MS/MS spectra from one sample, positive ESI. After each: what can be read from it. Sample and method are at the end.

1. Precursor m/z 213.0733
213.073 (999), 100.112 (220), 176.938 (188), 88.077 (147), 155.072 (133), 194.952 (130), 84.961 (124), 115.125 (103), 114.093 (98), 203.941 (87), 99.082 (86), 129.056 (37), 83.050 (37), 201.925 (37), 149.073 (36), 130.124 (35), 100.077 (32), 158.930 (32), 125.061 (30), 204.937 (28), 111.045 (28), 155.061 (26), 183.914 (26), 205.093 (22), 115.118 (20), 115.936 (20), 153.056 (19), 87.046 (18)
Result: Best ion formula, uncertain: C8H14NaO5+. A better scan would help confirm this. Eluted at 85 s.

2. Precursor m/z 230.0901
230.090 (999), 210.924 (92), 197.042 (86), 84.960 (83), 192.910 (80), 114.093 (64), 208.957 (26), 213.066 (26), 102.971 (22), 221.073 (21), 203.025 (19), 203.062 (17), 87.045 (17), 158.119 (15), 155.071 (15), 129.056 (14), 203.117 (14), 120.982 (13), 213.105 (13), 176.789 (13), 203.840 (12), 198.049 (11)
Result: The ion is C10H13N3NaO2+. Another ion of the same compound would help confirm this. Eluted at 86 s.

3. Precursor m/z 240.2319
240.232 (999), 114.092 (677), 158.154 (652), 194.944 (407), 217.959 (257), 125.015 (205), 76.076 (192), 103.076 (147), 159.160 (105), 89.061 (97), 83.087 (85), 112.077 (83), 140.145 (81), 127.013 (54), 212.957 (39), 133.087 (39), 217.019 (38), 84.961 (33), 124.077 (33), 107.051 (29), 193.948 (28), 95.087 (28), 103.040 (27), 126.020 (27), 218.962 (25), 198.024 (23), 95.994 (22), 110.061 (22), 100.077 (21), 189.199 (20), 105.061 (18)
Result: C15H30NO+; most likely C15H29NO as [M+H]+. No structure assigned. Estimated probability 0.85. Eluted at 86 s.
Peak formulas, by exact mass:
  240.232 = precursor
  158.154 = C9H20NO+ (loss of C6H10)
  140.145 = C9H18N+
  114.092 = C6H12NO+
  112.077 = C6H10NO+
  95.087 = C7H11+
  83.087 = C6H11+
  76.076 = C3H10NO+
Ranked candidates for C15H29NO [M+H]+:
  1-(dicyclohexylamino)propan-2-ol, CC(O)CN(C1CCCCC1)C1CCCCC1 (10%)
  something else (90%)

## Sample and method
Sample origin: Homo sapiens
Instrument: Q Exactive
Study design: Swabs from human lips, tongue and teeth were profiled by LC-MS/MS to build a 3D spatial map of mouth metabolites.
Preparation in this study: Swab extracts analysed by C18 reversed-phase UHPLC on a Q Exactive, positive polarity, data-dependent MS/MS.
Material: mouth swab
Method: C18 RP-UHPLC, Q Exactive, positive mode
Dataset: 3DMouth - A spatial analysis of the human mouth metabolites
